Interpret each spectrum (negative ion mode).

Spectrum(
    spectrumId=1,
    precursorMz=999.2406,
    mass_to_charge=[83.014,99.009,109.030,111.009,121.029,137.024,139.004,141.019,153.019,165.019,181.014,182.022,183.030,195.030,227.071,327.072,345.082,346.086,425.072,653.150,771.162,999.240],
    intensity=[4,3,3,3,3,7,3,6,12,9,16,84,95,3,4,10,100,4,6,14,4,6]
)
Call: Ion formula probably C46H47O25-. Estimated probability 0.63. Collision energy 27.5.
Assigned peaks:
  137.024: C7H5O3-
  141.019: C6H5O4-
  153.019: C7H5O4-
  165.019: C8H5O4-
  181.014: C8H5O5-
  182.022: C8H6O5-•
  183.030: C8H7O5-
  327.072: C14H15O9-
  345.082: C14H17O10-
  425.072: C18H17O12-
  653.150: C32H29O15-
  771.162: C32H35O22-
  999.240: C46H47O25- precursor

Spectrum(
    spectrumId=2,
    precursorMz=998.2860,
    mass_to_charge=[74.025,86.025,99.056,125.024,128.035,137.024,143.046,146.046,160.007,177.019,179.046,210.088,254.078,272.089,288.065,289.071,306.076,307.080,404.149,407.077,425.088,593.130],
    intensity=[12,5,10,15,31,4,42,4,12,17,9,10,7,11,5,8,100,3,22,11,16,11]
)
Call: Fragments with one fitting formula: 143.046 C5H7N2O3-, 128.035 C5H6NO3-, 125.024 C6H5O3-, 99.056 C4H7N2O-, 74.025 C2H4NO2-. Collision energy 27.5.

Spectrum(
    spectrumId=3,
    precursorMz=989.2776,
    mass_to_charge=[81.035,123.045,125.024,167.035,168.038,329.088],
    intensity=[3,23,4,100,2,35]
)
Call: Ion formula probably C42H53O27-. Estimated probability 0.73. Collision energy 27.5.
Assigned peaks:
  123.045: C7H7O2-
  125.024: C6H5O3-
  167.035: C8H7O4-
  329.088: C14H17O9-

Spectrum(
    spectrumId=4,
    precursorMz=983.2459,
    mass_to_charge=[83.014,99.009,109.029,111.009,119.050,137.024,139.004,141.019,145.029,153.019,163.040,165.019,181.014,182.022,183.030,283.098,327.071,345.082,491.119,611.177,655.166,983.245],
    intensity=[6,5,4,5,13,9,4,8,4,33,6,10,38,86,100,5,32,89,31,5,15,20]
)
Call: Ion formula probably C46H47O24-. Estimated probability 0.63. Collision energy 27.5.
Assigned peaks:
  83.014: C4H3O2-
  99.009: C4H3O3-
  109.029: C6H5O2-
  111.009: C5H3O3-
  119.050: C8H7O-
  137.024: C7H5O3-
  141.019: C6H5O4-
  145.029: C9H5O2-
  153.019: C7H5O4-
  163.040: C9H7O3-
  165.019: C8H5O4-
  181.014: C8H5O5-
  182.022: C8H6O5-•
  183.030: C8H7O5-
  283.098: C17H15O4-
  345.082: C14H17O10-
  491.119: C23H23O12-
  611.177: C31H31O13-
  655.166: C32H31O15-
  983.245: C46H47O24- precursor

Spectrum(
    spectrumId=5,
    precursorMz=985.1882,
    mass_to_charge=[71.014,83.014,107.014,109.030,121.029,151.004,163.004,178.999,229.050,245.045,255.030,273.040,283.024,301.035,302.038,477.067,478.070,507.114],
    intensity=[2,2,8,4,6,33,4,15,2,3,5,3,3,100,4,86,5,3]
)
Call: Likely formula C43H40O24 ([M+HCOO]-, ion C44H41O26-). Class: Flavonoids. Estimated probability 0.75. Collision energy 27.5.
Assigned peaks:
  121.029: C7H5O2-
  301.035: C15H9O7-
  477.067: C21H17O13-

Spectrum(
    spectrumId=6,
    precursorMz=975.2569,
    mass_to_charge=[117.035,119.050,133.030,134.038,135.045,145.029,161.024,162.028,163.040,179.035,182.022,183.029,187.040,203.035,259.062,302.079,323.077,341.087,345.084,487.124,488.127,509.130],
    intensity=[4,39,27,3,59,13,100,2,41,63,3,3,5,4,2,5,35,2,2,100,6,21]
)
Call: Ion formula probably C48H47O22-. Estimated probability 0.89. Collision energy 27.5.
Assigned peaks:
  117.035: C8H5O-
  119.050: C8H7O-
  133.030: C8H5O2-
  135.045: C8H7O2-
  145.029: C9H5O2-
  161.024: C9H5O3-
  163.040: C9H7O3-
  179.035: C9H7O4-
  187.040: C11H7O3-
  323.077: C15H15O8-
  487.124: C24H23O11-
  509.130: C23H25O13-

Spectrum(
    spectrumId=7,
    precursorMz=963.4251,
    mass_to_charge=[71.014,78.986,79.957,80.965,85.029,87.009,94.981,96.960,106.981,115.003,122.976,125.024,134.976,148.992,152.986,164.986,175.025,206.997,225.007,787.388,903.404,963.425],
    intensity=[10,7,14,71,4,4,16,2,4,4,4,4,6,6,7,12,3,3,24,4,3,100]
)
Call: Ion formula probably C45H71O20S-. Estimated probability 0.80. Collision energy 27.5.
Assigned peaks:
  71.014: C3H3O2-
  78.986: CH3O2S-
  80.965: HO3S-
  85.029: C4H5O2-
  87.009: C3H3O3-
  94.981: CH3O3S-
  106.981: C2H3O3S-
  115.003: C4H3O4-
  122.976: C2H3O4S-
  125.024: C6H5O3-
  134.976: C3H3O4S-
  148.992: C4H5O4S-
  152.986: C3H5O5S-
  164.986: C4H5O5S-
  175.025: C6H7O6-
  225.007: C6H9O7S-
  963.425: C45H71O20S- precursor

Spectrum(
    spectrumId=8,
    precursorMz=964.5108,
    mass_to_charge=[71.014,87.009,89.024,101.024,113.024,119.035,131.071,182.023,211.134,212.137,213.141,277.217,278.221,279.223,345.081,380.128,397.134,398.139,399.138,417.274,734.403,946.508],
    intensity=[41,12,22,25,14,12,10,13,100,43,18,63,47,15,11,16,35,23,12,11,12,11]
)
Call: Fragments with one fitting formula: 119.035 C4H7O4-, 113.024 C5H5O3-, 101.024 C4H5O3-, 89.024 C3H5O3-, 87.009 C3H3O3-, 71.014 C3H3O2-. Commonly read as 89.024 (lactate), though other structures fit. Collision energy 27.5.

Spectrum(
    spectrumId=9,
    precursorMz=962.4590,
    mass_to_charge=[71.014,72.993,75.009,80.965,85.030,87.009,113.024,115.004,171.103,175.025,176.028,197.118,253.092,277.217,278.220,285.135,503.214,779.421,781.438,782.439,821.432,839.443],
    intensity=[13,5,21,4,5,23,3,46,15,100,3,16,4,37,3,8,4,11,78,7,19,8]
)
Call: Fragments with one fitting formula: 115.004 C4H3O4-, 87.009 C3H3O3-, 75.009 C2H3O3-, 71.014 C3H3O2-. Collision energy 27.5.

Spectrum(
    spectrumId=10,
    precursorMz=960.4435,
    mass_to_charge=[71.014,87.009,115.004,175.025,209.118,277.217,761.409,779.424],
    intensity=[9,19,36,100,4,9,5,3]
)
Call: Fragments with one fitting formula: 115.004 C4H3O4-, 87.009 C3H3O3-, 71.014 C3H3O2-. Collision energy 27.5.

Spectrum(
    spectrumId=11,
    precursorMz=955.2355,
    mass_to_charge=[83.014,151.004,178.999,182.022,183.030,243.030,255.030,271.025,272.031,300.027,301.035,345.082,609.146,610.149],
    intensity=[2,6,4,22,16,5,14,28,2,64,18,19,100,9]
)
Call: Ion formula probably C41H47O26-. Class: Flavonoids. Estimated probability 0.78. Collision energy 27.5.
Assigned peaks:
  182.022: C8H6O5-•
  183.030: C8H7O5-
  243.030: C13H7O5-
  300.027: C15H8O7-•
  345.082: C14H17O10-
  609.146: C27H29O16-

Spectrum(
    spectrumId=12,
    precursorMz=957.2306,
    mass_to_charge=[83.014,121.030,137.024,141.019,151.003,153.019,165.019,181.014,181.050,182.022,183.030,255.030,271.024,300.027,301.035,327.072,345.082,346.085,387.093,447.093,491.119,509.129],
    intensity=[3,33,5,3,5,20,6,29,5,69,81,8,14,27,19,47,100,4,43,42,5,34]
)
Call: Ion formula probably C44H45O24-. Estimated probability 0.60. Collision energy 27.5.
Assigned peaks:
  121.030: C7H5O2-
  137.024: C7H5O3-
  153.019: C7H5O4-
  165.019: C8H5O4-
  181.014: C8H5O5-
  182.022: C8H6O5-•
  183.030: C8H7O5-
  300.027: C15H8O7-•
  301.035: C15H9O7-
  327.072: C14H15O9-
  345.082: C14H17O10-
  387.093: C16H19O11-
  447.093: C21H19O11-
  491.119: C23H23O12-
  509.129: C23H25O13-

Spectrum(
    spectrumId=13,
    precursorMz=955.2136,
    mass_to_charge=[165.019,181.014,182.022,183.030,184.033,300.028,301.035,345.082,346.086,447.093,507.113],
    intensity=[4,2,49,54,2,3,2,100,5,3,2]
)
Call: Ion formula probably C44H43O24-. Estimated probability 0.65. Collision energy 27.5.
Assigned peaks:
  182.022: C8H6O5-•
  183.030: C8H7O5-
  345.082: C14H17O10-

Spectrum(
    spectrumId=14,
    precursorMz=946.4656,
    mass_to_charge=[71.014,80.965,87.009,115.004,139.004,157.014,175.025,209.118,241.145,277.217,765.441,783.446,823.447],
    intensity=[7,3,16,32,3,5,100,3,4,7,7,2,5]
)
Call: Fragments with one fitting formula: 115.004 C4H3O4-, 87.009 C3H3O3-, 71.014 C3H3O2-. Collision energy 27.5.

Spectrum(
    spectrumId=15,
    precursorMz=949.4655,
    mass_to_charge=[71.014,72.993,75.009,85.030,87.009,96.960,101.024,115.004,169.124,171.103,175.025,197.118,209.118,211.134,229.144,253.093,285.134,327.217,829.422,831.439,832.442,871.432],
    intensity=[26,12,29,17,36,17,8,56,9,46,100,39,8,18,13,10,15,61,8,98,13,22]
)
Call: Ion formula probably C45H73O21-. Estimated probability 0.89. Collision energy 27.5.
Assigned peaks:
  71.014: C3H3O2-
  72.993: C2HO3-
  75.009: C2H3O3-
  85.030: C4H5O2-
  87.009: C3H3O3-
  101.024: C4H5O3-
  115.004: C4H3O4-
  169.124: C10H17O2-
  171.103: C9H15O3-
  175.025: C6H7O6-
  197.118: C11H17O3-
  209.118: C12H17O3-
  211.134: C12H19O3-
  229.144: C12H21O4-
  253.093: C9H17O8-
  285.134: C14H21O6-
  327.217: C18H31O5-
  829.422: C41H65O17-
  831.439: C41H67O17-
  871.432: C43H67O18- (loss of C2H6O3)

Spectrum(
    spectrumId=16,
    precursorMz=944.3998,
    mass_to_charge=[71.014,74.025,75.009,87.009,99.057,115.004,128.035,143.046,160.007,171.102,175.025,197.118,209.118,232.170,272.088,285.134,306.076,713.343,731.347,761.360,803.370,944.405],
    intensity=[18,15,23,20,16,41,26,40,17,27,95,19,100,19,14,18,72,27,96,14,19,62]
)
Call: Fragments with one fitting formula: 143.046 C5H7N2O3-, 128.035 C5H6NO3-, 115.004 C4H3O4-, 99.057 C4H7N2O-, 87.009 C3H3O3-, 75.009 C2H3O3-, 74.025 C2H4NO2-, 71.014 C3H3O2-. Commonly read as 74.025 (glycinate), though other structures fit. Collision energy 27.5.

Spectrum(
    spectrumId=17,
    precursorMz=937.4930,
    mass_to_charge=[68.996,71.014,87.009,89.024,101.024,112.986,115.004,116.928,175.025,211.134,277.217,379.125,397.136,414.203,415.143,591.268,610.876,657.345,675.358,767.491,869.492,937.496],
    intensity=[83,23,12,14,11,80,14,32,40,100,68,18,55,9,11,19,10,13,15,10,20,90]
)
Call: Fragments with one fitting formula: 115.004 C4H3O4-, 101.024 C4H5O3-, 89.024 C3H5O3-, 87.009 C3H3O3-, 71.014 C3H3O2-. Collision energy 27.5.

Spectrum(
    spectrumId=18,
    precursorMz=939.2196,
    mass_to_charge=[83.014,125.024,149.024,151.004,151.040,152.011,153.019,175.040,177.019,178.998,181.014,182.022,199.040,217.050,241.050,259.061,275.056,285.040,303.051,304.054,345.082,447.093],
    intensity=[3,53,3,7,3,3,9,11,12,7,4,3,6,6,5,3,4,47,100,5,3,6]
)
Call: Likely formula C44H44O23 ([M-H]-, ion C44H43O23-). Class: Flavonoids. Estimated probability 0.73. Collision energy 27.5.
Assigned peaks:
  125.024: C6H5O3-
  153.019: C7H5O4-
  175.040: C10H7O3-
  177.019: C9H5O4-
  199.040: C12H7O3-
  217.050: C12H9O4-
  241.050: C14H9O4-
  285.040: C15H9O6-
  303.051: C15H11O7-
  447.093: C21H19O11-

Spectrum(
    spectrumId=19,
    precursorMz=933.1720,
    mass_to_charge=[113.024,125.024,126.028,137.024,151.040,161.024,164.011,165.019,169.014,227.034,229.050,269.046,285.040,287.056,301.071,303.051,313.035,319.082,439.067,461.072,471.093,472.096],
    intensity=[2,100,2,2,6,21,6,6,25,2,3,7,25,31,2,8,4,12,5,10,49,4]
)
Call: Likely formula C44H38O23 ([M-H]-, ion C44H37O23-). Estimated probability 0.78. Collision energy 27.5.
Assigned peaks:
  125.024: C6H5O3-
  151.040: C8H7O3-
  161.024: C9H5O3-
  165.019: C8H5O4-
  169.014: C7H5O5-
  269.046: C15H9O5-
  285.040: C15H9O6-
  287.056: C15H11O6-
  303.051: C15H11O7-
  313.035: C16H9O7-
  319.082: C16H15O7-
  439.067: C22H15O10-
  461.072: C21H17O12-
  471.093: C23H19O11-

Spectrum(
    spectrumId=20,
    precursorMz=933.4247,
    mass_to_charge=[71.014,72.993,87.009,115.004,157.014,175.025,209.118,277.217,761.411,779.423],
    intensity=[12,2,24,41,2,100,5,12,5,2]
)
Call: Fragments with one fitting formula: 115.004 C4H3O4-, 87.009 C3H3O3-, 71.014 C3H3O2-. Collision energy 27.5.

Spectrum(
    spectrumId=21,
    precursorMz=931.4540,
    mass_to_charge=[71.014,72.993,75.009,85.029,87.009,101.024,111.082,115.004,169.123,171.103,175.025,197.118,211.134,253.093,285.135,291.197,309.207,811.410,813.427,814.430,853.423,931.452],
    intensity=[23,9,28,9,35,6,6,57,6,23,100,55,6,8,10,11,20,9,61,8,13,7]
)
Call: Ion formula probably C45H71O20-. Estimated probability 0.76. Collision energy 27.5.
Assigned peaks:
  71.014: C3H3O2-
  72.993: C2HO3-
  75.009: C2H3O3-
  85.029: C4H5O2-
  87.009: C3H3O3-
  101.024: C4H5O3-
  111.082: C7H11O-
  115.004: C4H3O4-
  169.123: C10H17O2-
  171.103: C9H15O3-
  175.025: C6H7O6-
  197.118: C11H17O3-
  211.134: C12H19O3-
  253.093: C9H17O8-
  285.135: C14H21O6-
  291.197: C18H27O3-
  309.207: C18H29O4-
  811.410: C41H63O16-
  813.427: C41H65O16-
  853.423: C43H65O17- (loss of C2H6O3)
  931.452: C45H71O20- precursor

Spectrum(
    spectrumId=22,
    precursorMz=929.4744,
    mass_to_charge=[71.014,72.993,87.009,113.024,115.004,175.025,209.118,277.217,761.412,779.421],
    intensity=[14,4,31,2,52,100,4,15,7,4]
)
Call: Ion formula probably C46H73O19-. Estimated probability 0.81. Collision energy 27.5.
Assigned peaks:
  71.014: C3H3O2-
  87.009: C3H3O3-
  115.004: C4H3O4-
  175.025: C6H7O6-
  209.118: C12H17O3-
  277.217: C18H29O2-
  761.412: C41H61O13-

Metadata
Source given for the study: Pleuropterus multiflorus
Acquired on: Q Exactive
Title: Reference metabolome of Pleuropterus multiflorus, several tissues, redundant spectra removed
